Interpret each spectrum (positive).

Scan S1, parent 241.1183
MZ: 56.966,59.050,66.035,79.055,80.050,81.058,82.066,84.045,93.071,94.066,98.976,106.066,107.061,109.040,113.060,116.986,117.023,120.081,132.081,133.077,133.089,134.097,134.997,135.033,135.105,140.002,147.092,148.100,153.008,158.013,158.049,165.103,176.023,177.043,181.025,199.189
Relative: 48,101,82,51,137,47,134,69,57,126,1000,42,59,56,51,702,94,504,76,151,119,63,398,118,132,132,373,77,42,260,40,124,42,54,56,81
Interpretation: Probably not a sample metabolite as such: calcium adduct ion, CaC5H21N4O4+. Elutes at 1.9 min.

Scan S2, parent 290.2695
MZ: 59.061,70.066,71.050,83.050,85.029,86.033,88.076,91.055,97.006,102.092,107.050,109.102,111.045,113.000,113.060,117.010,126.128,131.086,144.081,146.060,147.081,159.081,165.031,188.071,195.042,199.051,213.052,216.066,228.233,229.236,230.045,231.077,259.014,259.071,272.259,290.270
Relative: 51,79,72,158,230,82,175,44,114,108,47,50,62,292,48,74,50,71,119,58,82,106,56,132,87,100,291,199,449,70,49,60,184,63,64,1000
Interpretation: Tentatively 2-[decyl-[2-(2-hydroxyethoxy)ethyl]amino]ethanol, CCCCCCCCCCN(CCO)CCOCCO or a related isomer (C16H35NO3, [M+H]+). Elutes at 1.9 min.

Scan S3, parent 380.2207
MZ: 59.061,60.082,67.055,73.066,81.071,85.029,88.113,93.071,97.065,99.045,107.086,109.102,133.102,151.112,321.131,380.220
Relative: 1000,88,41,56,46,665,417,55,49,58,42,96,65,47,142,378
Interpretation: Small ions: 133.102 C10H13+, 109.102 C8H13+, 93.071 C7H9+, 88.113 C5H14N+, 85.029 C4H5O2+, 73.066 C4H9O+, 60.082 C3H10N+, 59.061 C2H7N2+. Elutes at 1.9 min.

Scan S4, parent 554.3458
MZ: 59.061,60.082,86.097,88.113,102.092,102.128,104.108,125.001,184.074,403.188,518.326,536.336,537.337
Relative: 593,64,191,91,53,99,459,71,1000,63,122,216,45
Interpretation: A weak lead: PC 18:0;O, C26H52NO9P, [M+H]+. Elutes at 1.9 min.
Peaks:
- 60.082 C3H10N+
- 86.097 C5H12N+
- 88.113 C5H14N+
- 102.092 C5H12NO+
- 102.128 C6H16N+
- 104.108 C5H14NO+
- 125.001 C2H6O4P+
- 518.326 C26H49NO7P+ loss of 2 H2O
- 536.336 C26H51NO8P+ loss of H2O

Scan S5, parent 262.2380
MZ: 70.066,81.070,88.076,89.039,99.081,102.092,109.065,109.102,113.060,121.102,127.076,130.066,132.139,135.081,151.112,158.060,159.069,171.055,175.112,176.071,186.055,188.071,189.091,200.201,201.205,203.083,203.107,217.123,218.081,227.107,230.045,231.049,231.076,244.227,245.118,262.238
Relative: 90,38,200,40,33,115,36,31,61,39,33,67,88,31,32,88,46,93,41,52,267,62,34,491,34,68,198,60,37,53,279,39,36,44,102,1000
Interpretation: [M+H]+ of C14H31NO3; best candidate, uncertain: 2-[2-(2-hydroxyethoxy)ethyl-octylamino]ethanol, CCCCCCCCN(CCO)CCOCCO. Elutes at 1.9 min.

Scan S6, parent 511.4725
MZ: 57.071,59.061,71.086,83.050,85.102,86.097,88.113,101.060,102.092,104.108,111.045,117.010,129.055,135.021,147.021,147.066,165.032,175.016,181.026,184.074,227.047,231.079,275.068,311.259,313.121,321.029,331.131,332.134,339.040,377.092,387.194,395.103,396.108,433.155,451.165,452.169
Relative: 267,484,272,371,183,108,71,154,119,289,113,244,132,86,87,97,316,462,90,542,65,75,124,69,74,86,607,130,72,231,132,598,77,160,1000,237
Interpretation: Small ions: 104.108 C5H14NO+, 88.113 C5H14N+, 86.097 C5H12N+, 85.102 C6H13+, 71.086 C5H11+, 59.061 C2H7N2+, 57.071 C4H9+. Elutes at 1.9 min.

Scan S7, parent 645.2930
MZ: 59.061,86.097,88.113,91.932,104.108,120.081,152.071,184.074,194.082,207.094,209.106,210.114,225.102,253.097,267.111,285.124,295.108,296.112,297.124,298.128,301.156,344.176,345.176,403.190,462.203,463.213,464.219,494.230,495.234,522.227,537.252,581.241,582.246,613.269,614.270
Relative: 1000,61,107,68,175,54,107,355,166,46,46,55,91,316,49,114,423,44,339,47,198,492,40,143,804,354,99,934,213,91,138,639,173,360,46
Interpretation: Neutral losses: CH4O to 613.269. Small ions: 120.081 C8H10N+, 104.108 C5H14NO+, 88.113 C5H14N+, 86.097 C5H12N+, 59.061 C2H7N2+. Elutes at 1.9 min.

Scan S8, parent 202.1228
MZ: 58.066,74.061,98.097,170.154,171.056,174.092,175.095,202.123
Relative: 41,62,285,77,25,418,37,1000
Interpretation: Ion formula probably C13H16NO+. This scan alone may not settle the call. Elutes at 1.9 min.
Candidates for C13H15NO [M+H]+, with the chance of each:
- 6-ethoxy-2,4-dimethylquinoline, CCOc1ccc2nc(C)cc(C)c2c1: 0.24
- other: 0.76
Peaks:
- 58.066 C3H8N+
- 74.061 C3H8NO+
- 98.097 C6H12N+
- 174.092 C11H12NO+ loss of C2H4
- 202.123 precursor

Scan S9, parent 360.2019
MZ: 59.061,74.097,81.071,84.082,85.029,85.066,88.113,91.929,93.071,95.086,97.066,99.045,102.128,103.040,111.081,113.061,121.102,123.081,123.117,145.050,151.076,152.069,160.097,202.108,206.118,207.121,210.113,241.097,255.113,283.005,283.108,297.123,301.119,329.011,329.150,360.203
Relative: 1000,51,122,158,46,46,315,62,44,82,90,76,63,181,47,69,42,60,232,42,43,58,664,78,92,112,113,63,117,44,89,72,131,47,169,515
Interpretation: Ion formula probably C17H30NO7+. The call may need more than this one scan. Elutes at 1.9 min.
Peaks:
- 81.071 C6H9+
- 85.029 C4H5O2+
- 85.066 C5H9O+
- 93.071 C7H9+
- 95.086 C7H11+
- 97.066 C6H9O+
- 99.045 C5H7O2+
- 103.040 C4H7O3+
- 111.081 C7H11O+
- 113.061 C6H9O2+
- 121.102 C9H13+
- 123.081 C8H11O+
- 123.117 C9H15+
- 145.050 C6H9O4+
- 151.076 C9H11O2+
- 160.097 C7H14NO3+
- 202.108 C9H16NO4+
- 210.113 C11H16NO3+
- 255.113 C12H17NO5+•
- 360.203 precursor

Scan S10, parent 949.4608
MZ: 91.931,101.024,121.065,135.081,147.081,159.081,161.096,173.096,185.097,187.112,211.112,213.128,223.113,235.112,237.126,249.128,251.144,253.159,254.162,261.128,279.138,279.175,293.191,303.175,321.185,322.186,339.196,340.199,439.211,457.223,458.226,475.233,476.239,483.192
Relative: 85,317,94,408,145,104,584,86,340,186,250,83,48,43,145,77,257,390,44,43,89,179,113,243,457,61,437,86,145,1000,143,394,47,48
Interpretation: Ion formula probably C52H69O16+. Another ion of the same compound would help confirm this. Elutes at 1.9 min.
Peaks:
- 101.024 C4H5O3+
- 121.065 C8H9O+
- 135.081 C9H11O+
- 147.081 C10H11O+
- 159.081 C11H11O+
- 161.096 C11H13O+
- 173.096 C12H13O+
- 185.097 C13H13O+
- 187.112 C13H15O+
- 211.112 C15H15O+
- 213.128 C15H17O+
- 223.113 C16H15O+
- 235.112 C17H15O+
- 249.128 C18H17O+
- 251.144 C18H19O+
- 253.159 C18H21O+
- 261.128 C19H17O+
- 279.138 C19H19O2+
- 279.175 C20H23O+
- 293.191 C21H25O+
- 303.175 C22H23O+
- 321.185 C22H25O2+
- 339.196 C22H27O3+
- 457.223 C26H33O7+

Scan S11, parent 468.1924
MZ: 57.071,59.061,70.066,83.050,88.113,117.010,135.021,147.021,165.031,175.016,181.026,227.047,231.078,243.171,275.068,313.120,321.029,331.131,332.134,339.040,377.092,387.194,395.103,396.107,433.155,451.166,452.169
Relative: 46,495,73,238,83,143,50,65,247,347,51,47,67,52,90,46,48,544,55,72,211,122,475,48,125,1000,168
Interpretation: Small ions: 88.113 C5H14N+, 70.066 C4H8N+, 59.061 C2H7N2+. Tentative formulas, best first: C20H30N5O6S+ (95% of fragment height); C21H31N3O7P+ (90% of fragment height). Elutes at 1.9 min.

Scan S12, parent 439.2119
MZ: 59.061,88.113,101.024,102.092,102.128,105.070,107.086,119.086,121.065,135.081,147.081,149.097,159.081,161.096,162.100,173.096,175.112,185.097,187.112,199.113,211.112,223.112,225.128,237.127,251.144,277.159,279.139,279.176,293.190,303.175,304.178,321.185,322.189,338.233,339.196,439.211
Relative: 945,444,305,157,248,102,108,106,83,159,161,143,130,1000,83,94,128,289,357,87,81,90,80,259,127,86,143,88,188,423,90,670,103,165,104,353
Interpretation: Ion formula probably C26H31O6+. Elutes at 1.9 min.
Candidates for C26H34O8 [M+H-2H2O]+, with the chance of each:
- Methylprednisolone hemisuccinate, CC1CC2C(C(O)CC3(C)C2CCC3(O)C(=O)COC(=O)CCC(=O)O)C2(C)C=CC(=O)C=C12: 0.30
- CC1CC2C(C(O)CC3(C)C2CCC3(OC(=O)CCC(=O)O)C(=O)CO)C2(C)C=CC(=O)C=C12: 0.05
- other: 0.65
Peaks:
- 101.024 C4H5O3+
- 105.070 C8H9+
- 107.086 C8H11+
- 119.086 C9H11+
- 121.065 C8H9O+
- 135.081 C9H11O+
- 147.081 C10H11O+
- 149.097 C10H13O+
- 159.081 C11H11O+
- 161.096 C11H13O+
- 173.096 C12H13O+
- 175.112 C12H15O+
- 185.097 C13H13O+
- 187.112 C13H15O+
- 199.113 C14H15O+
- 211.112 C15H15O+
- 223.112 C16H15O+
- 225.128 C16H17O+
- 237.127 C17H17O+
- 251.144 C18H19O+
- 277.159 C20H21O+
- 279.139 C19H19O2+
- 279.176 C20H23O+
- 293.190 C21H25O+
- 303.175 C22H23O+
- 321.185 C22H25O2+
- 339.196 C22H27O3+
- 439.211 precursor

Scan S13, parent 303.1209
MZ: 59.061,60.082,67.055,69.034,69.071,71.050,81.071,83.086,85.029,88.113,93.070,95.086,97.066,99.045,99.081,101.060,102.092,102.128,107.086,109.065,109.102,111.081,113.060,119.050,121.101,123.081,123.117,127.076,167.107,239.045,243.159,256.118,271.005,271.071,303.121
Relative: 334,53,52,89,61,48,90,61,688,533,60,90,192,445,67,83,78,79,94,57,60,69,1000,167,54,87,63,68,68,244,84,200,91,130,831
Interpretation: Small ions: 123.117 C9H15+, 121.101 C9H13+, 109.102 C8H13+, 107.086 C8H11+, 102.128 C6H16N+, 95.086 C7H11+, 93.070 C7H9+, 88.113 C5H14N+, 85.029 C4H5O2+, 83.086 C6H11+, 81.071 C6H9+, 69.071 C5H9+, 67.055 C5H7+, 60.082 C3H10N+, 59.061 C2H7N2+. Elutes at 1.9 min.

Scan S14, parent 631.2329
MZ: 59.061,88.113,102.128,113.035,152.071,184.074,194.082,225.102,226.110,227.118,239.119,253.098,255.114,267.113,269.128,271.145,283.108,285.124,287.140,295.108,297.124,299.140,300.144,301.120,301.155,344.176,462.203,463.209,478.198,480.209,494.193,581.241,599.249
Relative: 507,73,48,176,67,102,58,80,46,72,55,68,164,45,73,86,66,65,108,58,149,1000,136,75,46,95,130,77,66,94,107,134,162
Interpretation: Small ions: 88.113 C5H14N+, 59.061 C2H7N2+. Elutes at 1.9 min.

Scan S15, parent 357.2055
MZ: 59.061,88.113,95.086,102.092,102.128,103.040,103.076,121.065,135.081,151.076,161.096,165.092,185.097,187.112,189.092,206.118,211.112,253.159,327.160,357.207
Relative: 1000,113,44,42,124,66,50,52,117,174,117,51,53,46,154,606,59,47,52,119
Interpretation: Ion formula probably C22H29O4+. This scan alone may not settle the call. Some main peaks are unassigned, so the spectrum may be mixed. Elutes at 1.9 min.

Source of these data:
Organism or sample type: Homo sapiens
Mass spectrometer: Q-Exactive
Study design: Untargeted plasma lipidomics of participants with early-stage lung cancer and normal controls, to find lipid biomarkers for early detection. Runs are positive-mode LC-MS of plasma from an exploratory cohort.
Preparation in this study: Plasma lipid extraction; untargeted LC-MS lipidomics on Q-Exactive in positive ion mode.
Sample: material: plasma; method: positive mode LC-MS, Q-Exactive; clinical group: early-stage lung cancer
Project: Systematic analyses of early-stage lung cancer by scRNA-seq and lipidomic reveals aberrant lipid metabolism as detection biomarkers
